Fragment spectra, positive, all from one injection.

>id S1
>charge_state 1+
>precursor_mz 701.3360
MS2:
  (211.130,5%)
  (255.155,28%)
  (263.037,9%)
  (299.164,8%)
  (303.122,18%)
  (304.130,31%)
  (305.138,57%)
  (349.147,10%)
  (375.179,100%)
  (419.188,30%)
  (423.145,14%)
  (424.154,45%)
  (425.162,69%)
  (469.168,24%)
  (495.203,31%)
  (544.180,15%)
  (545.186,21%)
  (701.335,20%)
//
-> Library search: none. Ranked ion formulas (unconfirmed): C41H47F2N2O6+ (score 0.89, explains 100%). If right, neutral C41H46F2N2O6, [M+H]+. If C41H47F2N2O6+: assigned ions: 545.186 C31H27F2N2O5+, 375.179 C21H27O6+, 303.122 C17H19O5+, 211.130 C13H17F2+. Observed at 988 s.

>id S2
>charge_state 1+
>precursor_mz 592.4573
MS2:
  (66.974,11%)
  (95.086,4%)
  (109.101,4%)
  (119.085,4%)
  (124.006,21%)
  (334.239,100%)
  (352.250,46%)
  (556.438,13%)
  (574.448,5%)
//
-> Likely formula C32H65NO6S ([M+H]+, ion C32H66NO6S+). Observed at 989 s.

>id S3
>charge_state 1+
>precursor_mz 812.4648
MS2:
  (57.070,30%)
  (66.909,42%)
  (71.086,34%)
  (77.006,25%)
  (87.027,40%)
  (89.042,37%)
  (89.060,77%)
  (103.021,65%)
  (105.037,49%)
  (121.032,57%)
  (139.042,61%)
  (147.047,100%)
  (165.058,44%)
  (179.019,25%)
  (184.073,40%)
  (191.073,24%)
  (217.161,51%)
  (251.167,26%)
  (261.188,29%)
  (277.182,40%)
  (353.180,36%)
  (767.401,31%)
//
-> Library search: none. Formula: undetermined. Low-mass fragments fit 89.060 C4H9O2+, 71.086 C5H11+, 57.070 C4H9+. Observed at 988 s.

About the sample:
Organism or sample type: Roseibacterium elongatum
MS platform: Q Exactive Plus
Preparation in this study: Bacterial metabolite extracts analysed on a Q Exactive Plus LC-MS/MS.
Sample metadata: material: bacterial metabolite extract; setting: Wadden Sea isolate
Data set: microbeMASST submission MPI Bremen
